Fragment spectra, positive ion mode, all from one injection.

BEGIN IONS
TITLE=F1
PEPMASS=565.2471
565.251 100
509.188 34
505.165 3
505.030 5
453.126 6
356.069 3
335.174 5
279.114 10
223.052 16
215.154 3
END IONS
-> Tentative composition C29H43O7P2+. RT = 3.5 min.
Peaks:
  223.052 = C11H12O3P+
  335.174 = C12H33O6P2+
  453.126 = C21H27O7P2+
  509.188 = C25H35O7P2+
  565.251 = precursor

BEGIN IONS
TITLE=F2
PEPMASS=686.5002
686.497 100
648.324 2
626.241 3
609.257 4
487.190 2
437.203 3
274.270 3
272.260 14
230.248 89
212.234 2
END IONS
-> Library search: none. Formula candidates: C41H68NO7+ (47% of fragment height). RT = 1.0 min

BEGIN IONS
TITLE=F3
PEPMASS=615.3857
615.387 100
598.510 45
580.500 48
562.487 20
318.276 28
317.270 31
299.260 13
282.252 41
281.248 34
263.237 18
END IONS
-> Tentative composition C34H56NaO8+. This ion alone may not settle the call. RT = 3.0 min

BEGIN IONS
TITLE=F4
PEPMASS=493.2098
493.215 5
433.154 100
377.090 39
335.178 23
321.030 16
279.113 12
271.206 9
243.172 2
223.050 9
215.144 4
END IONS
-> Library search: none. Formula candidates: C26H29N4O6+ (80% of fragment height). RT = 2.1 min

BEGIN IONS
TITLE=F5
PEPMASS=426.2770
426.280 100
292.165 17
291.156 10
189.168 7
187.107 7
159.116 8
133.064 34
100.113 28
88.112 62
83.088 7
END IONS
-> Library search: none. No confident formula. Small ions: 100.113 C6H14N+, 88.112 C5H14N+. RT = 1.1 min

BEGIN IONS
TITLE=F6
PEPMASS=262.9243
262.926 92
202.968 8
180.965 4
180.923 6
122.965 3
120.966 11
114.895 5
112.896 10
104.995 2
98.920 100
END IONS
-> Reads as inorganic or metal-containing ion. RT = 0.4 min

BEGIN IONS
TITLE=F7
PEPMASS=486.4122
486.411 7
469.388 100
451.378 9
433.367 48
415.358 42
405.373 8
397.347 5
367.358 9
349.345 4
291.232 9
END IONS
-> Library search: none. Formula candidates: C28H56NO5+ (61% of fragment height). If right, neutral C28H52O5, [M+NH4]+. If C28H56NO5+: fragments: 469.388 C28H53O5+, 451.378 C28H51O4+, 433.367 C28H49O3+, 415.358 C28H47O2+, 405.373 C27H49O2+, 397.347 C28H45O+, 367.358 C24H47O2+. Precursor loses NH3 to 469.388. RT = 1.5 min

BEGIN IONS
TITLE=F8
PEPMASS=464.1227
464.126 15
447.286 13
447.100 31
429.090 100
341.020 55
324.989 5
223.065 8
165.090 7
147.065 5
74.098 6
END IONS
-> Reads as siloxane background ion. RT = 3.6 min

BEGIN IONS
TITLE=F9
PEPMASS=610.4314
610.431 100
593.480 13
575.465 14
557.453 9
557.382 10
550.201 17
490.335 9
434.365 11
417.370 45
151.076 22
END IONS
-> Tentative composition C34H60NO8+. RT = 3.0 min

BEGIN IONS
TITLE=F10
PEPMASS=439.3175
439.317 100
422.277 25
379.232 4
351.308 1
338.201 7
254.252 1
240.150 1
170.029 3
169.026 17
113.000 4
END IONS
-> Tentative composition C22H48O6P+. RT = 3.2 min

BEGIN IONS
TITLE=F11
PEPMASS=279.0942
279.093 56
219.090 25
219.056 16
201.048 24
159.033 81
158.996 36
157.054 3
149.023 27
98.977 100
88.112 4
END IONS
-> Reads as metal adduct ion. RT = 3.4 min

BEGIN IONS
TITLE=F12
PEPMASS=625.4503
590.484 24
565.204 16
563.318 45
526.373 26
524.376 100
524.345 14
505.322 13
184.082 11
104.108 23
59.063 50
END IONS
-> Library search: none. No confident formula. Small ions: 104.108 C5H14NO+. Commonly read as 104.108 (choline), though other structures fit. RT = 2.5 min

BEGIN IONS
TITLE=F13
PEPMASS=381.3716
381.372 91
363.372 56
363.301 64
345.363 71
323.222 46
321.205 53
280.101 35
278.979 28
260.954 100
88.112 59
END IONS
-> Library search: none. No confident formula. Small ions: 88.112 C5H14N+. RT = 3.2 min

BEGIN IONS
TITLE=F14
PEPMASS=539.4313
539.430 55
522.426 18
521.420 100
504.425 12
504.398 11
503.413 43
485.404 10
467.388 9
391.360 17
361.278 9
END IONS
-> Tentative composition C32H59O6+. RT = 1.5 min.
Structure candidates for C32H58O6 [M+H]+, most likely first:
  13,20-dioxodotriacontanedioic acid, O=C(O)CCCCCCCCCCCC(=O)CCCCCCC(=O)CCCCCCCCCCCC(=O)O 0.10
  not listed 0.90
Peaks:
  391.360 = C26H47O2+
  467.388 = C32H51O2+
  503.413 = C32H55O4+
  521.420 = C32H57O5+
  522.426 = C32H58O5+•
  539.430 = precursor

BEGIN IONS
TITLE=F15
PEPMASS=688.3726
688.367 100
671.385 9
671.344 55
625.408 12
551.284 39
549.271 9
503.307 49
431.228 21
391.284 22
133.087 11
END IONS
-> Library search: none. No confident formula. Small ions: 133.087 C6H13O3+. Commonly read as 133.087 (polyethylene glycol unit), though other structures fit. RT = 3.7 min

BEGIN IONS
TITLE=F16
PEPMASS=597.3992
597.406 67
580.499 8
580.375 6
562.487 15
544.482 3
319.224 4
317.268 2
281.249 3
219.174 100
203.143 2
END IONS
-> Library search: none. Formula candidates: C34H53N4O5+ (58% of fragment height). RT = 3.3 min

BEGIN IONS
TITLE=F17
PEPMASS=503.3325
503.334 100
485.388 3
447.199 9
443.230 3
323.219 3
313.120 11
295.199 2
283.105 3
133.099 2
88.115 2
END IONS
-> Tentative composition C25H52KO7+. This ion alone may not settle the call. RT = 2.1 min

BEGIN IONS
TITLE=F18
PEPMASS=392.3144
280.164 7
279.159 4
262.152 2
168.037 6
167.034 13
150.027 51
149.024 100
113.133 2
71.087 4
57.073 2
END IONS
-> Tentative composition C24H42NO3+. This spectrum alone may not be enough to confirm it. RT = 3.5 min.
Peaks:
  149.024 = C8H5O3+

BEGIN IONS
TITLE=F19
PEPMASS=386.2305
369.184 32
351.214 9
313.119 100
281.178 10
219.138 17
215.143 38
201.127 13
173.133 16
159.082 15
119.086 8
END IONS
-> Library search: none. No confident formula. Small ions: 173.133 C13H17+, 119.086 C9H11+. RT = 1.1 min

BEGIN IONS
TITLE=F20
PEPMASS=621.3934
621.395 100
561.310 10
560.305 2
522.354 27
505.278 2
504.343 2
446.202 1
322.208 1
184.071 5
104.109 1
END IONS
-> Tentative composition C30H62KO10+. This ion alone may not settle the call. RT = 1.6 min

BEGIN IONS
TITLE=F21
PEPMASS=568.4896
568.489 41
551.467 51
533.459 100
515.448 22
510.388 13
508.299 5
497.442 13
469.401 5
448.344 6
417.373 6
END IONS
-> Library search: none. Formula candidates: C34H66NO5+ (52% of fragment height). Precursor loses NH3 to 551.467. RT = 2.8 min

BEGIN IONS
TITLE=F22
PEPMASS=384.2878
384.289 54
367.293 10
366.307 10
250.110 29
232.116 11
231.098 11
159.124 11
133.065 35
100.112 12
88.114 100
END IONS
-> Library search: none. No confident formula. Small ions: 159.124 C6H15N4O+, 100.112 C6H14N+. RT = 1.2 min

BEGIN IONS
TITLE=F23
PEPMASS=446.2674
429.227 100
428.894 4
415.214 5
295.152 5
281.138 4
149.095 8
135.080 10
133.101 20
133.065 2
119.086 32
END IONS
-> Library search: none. No confident formula. Small ions: 133.101 C10H13+, 119.086 C9H11+. RT = 0.7 min

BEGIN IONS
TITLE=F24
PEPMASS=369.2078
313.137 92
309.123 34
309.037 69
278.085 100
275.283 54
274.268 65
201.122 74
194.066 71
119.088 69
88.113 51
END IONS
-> Tentative composition C23H29O4+. This scan alone may not settle the call. RT = 1.1 min

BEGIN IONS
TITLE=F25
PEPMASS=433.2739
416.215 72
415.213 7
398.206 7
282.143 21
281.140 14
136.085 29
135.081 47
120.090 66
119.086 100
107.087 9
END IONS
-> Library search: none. No confident formula. Small ions: 135.081 C9H11O+, 119.086 C9H11+, 107.087 C8H11+. RT = 0.7 min

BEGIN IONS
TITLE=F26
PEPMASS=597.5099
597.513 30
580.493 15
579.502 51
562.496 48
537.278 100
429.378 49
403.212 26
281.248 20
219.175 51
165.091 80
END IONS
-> Tentative composition C36H69O6+. This ion alone may not settle the call. RT = 3.0 min.
Peaks:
  165.091 = C10H13O2+
  219.175 = C15H23O+
  281.248 = C18H33O2+
  562.496 = C36H66O4+•
  579.502 = C36H67O5+
  597.513 = precursor

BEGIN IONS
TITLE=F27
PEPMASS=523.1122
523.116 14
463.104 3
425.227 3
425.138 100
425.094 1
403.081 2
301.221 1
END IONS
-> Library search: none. Formula candidates: C25H25NaO9P+ (84% of fragment height). Precursor loses H3PO4 to 425.138. RT = 0.5 min

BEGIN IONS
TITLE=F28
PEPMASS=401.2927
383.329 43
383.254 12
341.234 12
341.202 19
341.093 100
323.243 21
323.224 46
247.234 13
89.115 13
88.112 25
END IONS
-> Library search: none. No confident formula. Small ions: 88.112 C5H14N+. RT = 3.2 min

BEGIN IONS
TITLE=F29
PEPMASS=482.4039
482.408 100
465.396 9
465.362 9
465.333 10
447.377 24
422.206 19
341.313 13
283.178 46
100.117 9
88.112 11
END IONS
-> Tentative composition C25H56NO7+. This spectrum alone may not be enough to confirm it. RT = 3.1 min

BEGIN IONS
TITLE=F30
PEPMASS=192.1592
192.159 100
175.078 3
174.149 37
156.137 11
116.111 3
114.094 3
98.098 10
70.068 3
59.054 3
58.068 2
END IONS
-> Tentative composition C9H22NO3+. This spectrum alone may not be enough to confirm it. RT = 0.4 min.
Structure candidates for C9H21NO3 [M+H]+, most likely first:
  Triisopropanolamine, CC(O)CN(CC(C)O)CC(C)O 0.48
  not listed 0.52
Peaks:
  174.149 = C9H20NO2+
  192.159 = precursor

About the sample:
Organism: Rattus norvegicus
Method: RP LC-QTOF
Material: plasma
Study: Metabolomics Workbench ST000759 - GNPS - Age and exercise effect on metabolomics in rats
